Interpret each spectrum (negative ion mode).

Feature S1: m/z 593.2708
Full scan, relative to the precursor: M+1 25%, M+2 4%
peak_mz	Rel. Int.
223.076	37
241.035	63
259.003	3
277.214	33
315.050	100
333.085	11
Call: Best ion formula, uncertain: C27H46O12P-. (p = 0.55). tR 2320 s. Collision energy 35.
Peak formulas, by exact mass: 241.035 C10H9O7-

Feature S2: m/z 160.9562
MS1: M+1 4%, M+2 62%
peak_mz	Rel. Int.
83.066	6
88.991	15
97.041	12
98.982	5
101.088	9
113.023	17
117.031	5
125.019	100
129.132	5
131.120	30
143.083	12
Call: Best ion formula, uncertain: C6H3Cl2O-. A better scan would help confirm this. Much of the strong signal is not assigned to this ion. tR 2321 s. Collision energy 35.

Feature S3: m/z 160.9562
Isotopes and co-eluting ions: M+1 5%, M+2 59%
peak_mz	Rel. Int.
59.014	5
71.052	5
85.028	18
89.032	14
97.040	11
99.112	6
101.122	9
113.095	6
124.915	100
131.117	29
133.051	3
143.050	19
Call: Best ion formula, uncertain: C6H3Cl2O-. A better scan would help confirm this. Much of the strong signal is not assigned to this ion. tR 2327 s. Collision energy 35.

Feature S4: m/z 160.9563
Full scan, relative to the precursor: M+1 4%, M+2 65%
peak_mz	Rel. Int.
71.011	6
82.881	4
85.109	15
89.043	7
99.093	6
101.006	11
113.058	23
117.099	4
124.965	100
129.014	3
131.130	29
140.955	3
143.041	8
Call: Best ion formula, uncertain: C6H3Cl2O-. A better scan would help confirm this. Much of the strong signal is not assigned to this ion. tR 2328 s. Collision energy 35.

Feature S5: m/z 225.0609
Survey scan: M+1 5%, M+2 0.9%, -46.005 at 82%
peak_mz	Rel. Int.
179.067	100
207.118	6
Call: Best ion formula, uncertain: C7H13O8-. Much of the strong signal is not assigned to this ion. tR 2331 s. Collision energy 35.

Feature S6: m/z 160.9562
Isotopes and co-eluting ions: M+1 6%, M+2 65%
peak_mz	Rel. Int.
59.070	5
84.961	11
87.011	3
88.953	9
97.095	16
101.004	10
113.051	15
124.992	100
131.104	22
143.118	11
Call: Best ion formula, uncertain: C6H3Cl2O-. A better scan would help confirm this. Much of the strong signal is not assigned to this ion. tR 2333 s. Collision energy 35.

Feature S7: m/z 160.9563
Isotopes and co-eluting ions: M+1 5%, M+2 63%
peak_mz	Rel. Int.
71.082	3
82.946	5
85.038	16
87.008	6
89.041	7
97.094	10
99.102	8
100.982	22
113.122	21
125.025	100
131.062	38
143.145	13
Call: Best ion formula, uncertain: C6H3Cl2O-. Possibly formed in the source. Much of the strong signal is not assigned to this ion. tR 2339 s. Collision energy 35.

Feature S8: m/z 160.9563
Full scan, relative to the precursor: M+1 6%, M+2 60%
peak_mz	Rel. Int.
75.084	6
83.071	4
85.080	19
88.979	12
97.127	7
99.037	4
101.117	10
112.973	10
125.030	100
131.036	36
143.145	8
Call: Best ion formula, uncertain: C6H3Cl2O-. Possibly formed in the source. Much of the strong signal is not assigned to this ion. tR 2340 s. Collision energy 35.

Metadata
Listed for the study as a whole: Jatropha curcas, blank sample
Instrument: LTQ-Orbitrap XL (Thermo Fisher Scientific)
Sample metadata: tissue: fruit; isolate: KDRI2022_SE15_JC0002; dev stage: stage 2; organism: Jatropha curcas
Dataset: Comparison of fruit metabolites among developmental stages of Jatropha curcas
